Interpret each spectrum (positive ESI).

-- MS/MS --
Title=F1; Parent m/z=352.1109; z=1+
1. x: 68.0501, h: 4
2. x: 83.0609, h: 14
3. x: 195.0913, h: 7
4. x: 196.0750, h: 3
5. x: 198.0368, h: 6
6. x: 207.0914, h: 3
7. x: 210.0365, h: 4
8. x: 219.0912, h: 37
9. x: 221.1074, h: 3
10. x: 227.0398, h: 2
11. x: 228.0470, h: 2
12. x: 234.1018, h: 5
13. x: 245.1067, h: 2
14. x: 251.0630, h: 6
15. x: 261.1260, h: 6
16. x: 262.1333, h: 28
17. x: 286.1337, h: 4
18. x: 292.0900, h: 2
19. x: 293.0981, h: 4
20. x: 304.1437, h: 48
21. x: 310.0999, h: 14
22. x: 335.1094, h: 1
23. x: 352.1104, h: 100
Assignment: Reads as calcium adduct ion (CaC17H25O3Cl+). Estimated probability 0.50. It comes off at 407 s.

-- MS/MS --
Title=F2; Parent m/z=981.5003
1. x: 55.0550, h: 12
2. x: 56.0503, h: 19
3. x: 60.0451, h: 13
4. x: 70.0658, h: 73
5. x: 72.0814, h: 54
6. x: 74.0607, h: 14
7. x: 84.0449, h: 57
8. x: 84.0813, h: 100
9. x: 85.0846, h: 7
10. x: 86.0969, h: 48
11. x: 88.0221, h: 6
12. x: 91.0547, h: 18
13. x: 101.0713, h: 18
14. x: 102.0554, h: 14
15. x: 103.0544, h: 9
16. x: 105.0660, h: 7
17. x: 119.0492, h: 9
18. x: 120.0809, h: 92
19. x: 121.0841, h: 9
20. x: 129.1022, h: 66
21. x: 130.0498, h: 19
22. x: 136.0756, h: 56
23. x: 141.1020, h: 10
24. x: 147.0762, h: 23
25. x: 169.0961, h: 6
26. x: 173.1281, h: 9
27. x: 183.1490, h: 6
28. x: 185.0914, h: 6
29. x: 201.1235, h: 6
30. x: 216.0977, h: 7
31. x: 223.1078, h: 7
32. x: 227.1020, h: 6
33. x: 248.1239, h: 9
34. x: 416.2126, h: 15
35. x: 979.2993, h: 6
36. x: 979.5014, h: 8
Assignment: Low-mass fragments fit 136.0756 C8H10NO+, 130.0498 C5H8NO3+, 129.1022 C6H13N2O+, 120.0809 C8H10N+, 105.0660 C3H9N2O2+, 103.0544 C8H7+, 102.0554 C4H8NO2+, 101.0713 C4H9N2O+, 91.0547 C7H7+, 86.0969 C5H12N+, 84.0813 C5H10N+, 84.0449 C4H6NO+, 74.0607 C3H8NO+, 72.0814 C4H10N+, 70.0658 C4H8N+. Often a marker: 136.0756 (tyrosine immonium), 120.0809 (phenylalanine immonium), 91.0547 (benzyl or tropylium); isomers are possible. No confident formula. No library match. It comes off at 414 s.

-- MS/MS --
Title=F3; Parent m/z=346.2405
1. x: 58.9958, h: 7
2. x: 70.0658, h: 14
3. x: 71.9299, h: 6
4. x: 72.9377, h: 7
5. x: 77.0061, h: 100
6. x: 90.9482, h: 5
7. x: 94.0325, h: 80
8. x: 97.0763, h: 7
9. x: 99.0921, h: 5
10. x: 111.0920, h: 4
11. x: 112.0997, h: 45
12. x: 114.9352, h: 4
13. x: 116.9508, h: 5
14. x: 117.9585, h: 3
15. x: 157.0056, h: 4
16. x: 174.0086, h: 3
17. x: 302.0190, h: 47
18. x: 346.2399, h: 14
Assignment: Low-mass fragments fit 97.0763 C5H9N2+, 70.0658 C4H8N+. No confident formula. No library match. It comes off at 422 s.

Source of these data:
Species: Homo sapiens
Study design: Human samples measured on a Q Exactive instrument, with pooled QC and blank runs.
This injection: method: Q Exactive
Study: data grenoble-08-06-2020-blabla
Tags: chu
